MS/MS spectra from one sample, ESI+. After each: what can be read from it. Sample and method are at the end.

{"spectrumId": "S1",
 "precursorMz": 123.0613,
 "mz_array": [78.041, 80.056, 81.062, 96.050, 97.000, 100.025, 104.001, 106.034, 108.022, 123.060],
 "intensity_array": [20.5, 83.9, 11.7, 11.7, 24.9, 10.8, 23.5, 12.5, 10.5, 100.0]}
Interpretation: Losses from the precursor: NH3 to 106.034, HCN to 96.050, HNCO to 80.056, CH3NO to 78.041. RT = 98 s

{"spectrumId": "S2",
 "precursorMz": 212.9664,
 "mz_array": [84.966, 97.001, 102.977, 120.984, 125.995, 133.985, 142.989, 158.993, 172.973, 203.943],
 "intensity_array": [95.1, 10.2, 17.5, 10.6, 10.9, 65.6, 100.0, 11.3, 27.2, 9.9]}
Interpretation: Likely inorganic or metal-containing ion. Confidence 0.80. RT = 92 s

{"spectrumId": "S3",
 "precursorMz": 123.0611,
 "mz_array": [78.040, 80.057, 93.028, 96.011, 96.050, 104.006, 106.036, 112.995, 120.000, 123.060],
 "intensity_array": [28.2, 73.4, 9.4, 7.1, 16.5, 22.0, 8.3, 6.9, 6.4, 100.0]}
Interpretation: Losses from the precursor: HCN to 96.050, CH3NO to 78.040. RT = 46 s

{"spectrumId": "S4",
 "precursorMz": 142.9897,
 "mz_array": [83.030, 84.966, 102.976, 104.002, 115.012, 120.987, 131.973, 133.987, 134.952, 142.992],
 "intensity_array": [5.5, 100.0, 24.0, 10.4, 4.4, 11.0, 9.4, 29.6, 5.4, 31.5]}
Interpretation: Likely inorganic or metal-containing ion. Confidence 0.80. RT = 85 s

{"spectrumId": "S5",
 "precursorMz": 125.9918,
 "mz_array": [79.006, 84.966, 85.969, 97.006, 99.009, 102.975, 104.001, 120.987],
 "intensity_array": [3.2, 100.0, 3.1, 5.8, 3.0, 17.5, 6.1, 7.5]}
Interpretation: Likely inorganic or metal-containing ion. Confidence 0.80. RT = 49 s

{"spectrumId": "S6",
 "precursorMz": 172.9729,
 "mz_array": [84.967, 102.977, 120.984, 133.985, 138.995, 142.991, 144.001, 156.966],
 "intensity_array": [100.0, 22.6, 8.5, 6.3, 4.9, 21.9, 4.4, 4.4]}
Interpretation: Likely inorganic or metal-containing ion. Confidence 0.80. RT = 86 s

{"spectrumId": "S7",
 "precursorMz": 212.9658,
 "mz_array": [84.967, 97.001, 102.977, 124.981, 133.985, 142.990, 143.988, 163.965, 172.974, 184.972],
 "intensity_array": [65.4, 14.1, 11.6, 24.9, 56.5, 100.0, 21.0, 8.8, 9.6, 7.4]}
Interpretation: Likely inorganic or metal-containing ion. Confidence 0.80. RT = 65 s

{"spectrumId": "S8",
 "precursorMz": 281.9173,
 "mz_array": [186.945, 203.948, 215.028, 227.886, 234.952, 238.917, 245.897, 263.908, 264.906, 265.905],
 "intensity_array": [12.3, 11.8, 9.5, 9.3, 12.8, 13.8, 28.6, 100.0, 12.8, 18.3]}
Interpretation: Losses from the precursor: H2O to 263.908, 2 H2O to 245.897. RT = 72 s

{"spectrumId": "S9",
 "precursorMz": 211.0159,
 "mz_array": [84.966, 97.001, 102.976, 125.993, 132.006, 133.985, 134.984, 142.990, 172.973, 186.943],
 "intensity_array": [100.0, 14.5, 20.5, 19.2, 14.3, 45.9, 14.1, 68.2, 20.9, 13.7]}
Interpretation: Likely inorganic or metal-containing ion. This scan alone may not settle the call. Confidence 0.76. RT = 55 s

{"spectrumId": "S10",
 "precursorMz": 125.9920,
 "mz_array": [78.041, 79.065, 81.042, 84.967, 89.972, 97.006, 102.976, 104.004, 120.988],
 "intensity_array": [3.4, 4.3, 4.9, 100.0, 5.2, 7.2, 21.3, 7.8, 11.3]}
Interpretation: Likely inorganic or metal-containing ion. Confidence 0.80. RT = 16 s

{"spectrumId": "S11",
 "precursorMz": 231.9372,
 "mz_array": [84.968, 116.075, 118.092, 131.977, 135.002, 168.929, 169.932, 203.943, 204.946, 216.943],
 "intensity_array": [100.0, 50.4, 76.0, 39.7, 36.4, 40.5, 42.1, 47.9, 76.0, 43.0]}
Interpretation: Losses from the precursor: CO to 203.943. RT = 81 s

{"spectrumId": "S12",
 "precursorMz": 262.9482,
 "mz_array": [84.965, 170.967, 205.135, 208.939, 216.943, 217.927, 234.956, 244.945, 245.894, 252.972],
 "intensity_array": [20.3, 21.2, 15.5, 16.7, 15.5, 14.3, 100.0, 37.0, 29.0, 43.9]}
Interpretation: Losses from the precursor: CH3NO to 217.927, CH2O2 to 216.943. RT = 80 s

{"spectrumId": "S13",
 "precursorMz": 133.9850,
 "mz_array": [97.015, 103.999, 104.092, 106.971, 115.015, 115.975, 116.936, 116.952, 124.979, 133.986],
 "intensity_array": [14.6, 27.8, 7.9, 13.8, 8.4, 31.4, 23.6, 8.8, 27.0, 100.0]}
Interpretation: Losses from the precursor: H2O to 115.975. RT = 109 s

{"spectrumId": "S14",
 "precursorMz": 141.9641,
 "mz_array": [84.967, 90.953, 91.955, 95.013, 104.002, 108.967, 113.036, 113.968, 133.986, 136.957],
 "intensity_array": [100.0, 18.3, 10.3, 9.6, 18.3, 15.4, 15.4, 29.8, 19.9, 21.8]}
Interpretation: Likely inorganic or metal-containing ion. Confidence 0.80. RT = 50 s

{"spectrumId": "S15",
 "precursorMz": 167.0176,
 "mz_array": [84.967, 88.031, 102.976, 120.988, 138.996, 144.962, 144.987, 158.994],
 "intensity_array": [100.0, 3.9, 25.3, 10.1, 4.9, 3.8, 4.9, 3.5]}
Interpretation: Likely inorganic or metal-containing ion. Confidence 0.80. RT = 102 s

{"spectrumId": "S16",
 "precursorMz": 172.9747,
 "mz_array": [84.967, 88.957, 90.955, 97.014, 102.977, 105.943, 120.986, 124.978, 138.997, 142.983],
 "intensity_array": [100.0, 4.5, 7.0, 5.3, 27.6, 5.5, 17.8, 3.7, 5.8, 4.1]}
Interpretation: Likely inorganic or metal-containing ion. This scan alone may not settle the call. Confidence 0.75. RT = 19 s

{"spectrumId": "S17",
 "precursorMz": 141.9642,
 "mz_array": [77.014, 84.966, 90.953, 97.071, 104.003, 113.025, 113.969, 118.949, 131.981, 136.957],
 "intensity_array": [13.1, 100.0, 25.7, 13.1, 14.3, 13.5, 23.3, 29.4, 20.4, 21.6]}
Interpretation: Likely inorganic or metal-containing ion. This scan alone may not settle the call. Confidence 0.78. RT = 18 s

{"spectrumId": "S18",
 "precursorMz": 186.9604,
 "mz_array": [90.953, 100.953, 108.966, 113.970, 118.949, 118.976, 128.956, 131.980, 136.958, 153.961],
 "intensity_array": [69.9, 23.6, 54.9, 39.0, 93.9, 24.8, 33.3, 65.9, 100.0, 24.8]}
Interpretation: Likely inorganic or metal-containing ion. Confidence 0.80. RT = 12 s

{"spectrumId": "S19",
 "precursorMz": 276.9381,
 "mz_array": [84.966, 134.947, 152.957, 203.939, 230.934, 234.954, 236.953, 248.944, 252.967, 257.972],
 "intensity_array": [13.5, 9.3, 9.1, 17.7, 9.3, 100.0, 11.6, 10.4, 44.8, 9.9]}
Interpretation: Likely inorganic or metal-containing ion. This scan alone may not settle the call. Confidence 0.78. RT = 72 s

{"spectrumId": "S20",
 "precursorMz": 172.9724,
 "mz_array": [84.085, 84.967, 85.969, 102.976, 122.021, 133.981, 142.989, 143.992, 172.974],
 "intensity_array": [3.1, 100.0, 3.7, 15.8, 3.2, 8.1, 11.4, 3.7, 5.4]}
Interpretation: Likely inorganic or metal-containing ion. Confidence 0.80. RT = 54 s

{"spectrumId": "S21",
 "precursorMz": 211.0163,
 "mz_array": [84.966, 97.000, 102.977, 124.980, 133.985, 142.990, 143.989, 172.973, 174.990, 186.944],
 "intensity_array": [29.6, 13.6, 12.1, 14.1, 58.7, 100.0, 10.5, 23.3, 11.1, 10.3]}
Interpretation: Likely inorganic or metal-containing ion. Confidence 0.80. RT = 103 s

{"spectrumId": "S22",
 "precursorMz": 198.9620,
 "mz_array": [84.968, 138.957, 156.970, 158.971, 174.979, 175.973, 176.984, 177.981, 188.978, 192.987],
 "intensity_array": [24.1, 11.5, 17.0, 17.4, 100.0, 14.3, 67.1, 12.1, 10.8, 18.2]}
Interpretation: Likely inorganic or metal-containing ion. Confidence 0.80. RT = 57 s

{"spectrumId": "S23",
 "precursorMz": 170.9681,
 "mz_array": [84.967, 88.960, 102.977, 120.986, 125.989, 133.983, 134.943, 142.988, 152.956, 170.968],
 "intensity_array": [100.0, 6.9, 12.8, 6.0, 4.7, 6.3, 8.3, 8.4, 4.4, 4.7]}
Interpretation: Likely inorganic or metal-containing ion. Confidence 0.80. RT = 84 s

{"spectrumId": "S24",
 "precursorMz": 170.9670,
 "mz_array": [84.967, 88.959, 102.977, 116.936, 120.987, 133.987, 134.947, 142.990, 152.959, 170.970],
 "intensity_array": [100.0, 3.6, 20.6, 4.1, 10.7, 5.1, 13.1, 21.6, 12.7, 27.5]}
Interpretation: Likely inorganic or metal-containing ion. Confidence 0.80. RT = 106 s

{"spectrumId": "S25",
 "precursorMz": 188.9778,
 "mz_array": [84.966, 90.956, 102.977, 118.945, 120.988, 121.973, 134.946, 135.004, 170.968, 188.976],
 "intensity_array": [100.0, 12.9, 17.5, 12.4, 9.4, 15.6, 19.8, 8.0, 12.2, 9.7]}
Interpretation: Losses from the precursor: H2O to 170.968, 3 H2O to 134.946, C3H2O3 to 102.977. RT = 105 s

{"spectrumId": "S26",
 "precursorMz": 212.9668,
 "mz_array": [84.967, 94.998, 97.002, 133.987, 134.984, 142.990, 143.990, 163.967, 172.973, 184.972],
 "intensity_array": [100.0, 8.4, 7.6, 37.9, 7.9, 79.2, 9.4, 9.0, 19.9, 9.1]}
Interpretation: Likely inorganic or metal-containing ion. Confidence 0.80. RT = 32 s

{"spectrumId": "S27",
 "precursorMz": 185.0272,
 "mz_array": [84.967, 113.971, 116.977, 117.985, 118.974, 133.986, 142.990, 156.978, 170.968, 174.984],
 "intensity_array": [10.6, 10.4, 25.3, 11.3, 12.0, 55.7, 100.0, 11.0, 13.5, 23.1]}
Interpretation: Likely inorganic or metal-containing ion. This scan alone may not settle the call. Confidence 0.78. RT = 36 s

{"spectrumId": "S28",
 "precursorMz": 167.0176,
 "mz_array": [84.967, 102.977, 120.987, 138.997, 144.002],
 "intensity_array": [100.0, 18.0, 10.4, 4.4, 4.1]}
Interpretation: Likely inorganic or metal-containing ion. Confidence 0.80. RT = 31 s

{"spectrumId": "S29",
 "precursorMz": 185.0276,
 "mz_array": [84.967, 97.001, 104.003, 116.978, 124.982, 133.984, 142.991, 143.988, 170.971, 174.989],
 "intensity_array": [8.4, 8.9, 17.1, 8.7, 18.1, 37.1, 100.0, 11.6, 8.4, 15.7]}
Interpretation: Likely inorganic or metal-containing ion. Confidence 0.80. RT = 87 s

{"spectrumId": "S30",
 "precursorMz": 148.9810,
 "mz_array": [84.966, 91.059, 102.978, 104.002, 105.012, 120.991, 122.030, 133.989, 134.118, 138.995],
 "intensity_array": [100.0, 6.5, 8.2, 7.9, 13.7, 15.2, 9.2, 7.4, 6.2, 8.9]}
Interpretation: Likely inorganic or metal-containing ion. This scan alone may not settle the call. Confidence 0.69. RT = 71 s

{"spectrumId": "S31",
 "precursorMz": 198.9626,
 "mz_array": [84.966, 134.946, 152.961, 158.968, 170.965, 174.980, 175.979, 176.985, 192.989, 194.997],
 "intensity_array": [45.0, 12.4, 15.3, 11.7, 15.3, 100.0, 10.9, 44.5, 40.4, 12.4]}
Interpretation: Likely inorganic or metal-containing ion. This scan alone may not settle the call. Confidence 0.76. RT = 91 s

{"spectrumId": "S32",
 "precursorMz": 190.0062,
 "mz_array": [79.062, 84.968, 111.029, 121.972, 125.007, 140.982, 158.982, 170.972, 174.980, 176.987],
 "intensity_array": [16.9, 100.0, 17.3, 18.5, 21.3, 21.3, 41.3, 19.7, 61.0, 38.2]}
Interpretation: Unassigned. RT = 22 s

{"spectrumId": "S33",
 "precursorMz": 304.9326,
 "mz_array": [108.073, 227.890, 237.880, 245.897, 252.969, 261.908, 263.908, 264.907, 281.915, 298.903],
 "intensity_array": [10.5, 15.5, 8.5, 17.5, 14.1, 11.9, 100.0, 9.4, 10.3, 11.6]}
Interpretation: Likely inorganic or metal-containing ion. This scan alone may not settle the call. Confidence 0.78. RT = 105 s

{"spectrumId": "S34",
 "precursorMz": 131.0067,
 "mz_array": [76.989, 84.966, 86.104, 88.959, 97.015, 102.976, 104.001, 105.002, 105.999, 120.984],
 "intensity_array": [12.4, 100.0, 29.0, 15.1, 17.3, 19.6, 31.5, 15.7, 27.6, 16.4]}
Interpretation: Losses from the precursor: C2H4 to 102.976, C3H6 to 88.959. RT = 66 s

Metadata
MS platform: impact
Run type: blank
Method: LC-MS C18 positive ESI, maXis Impact
Tags: Chagas, fecal, Trypanosoma cruzi
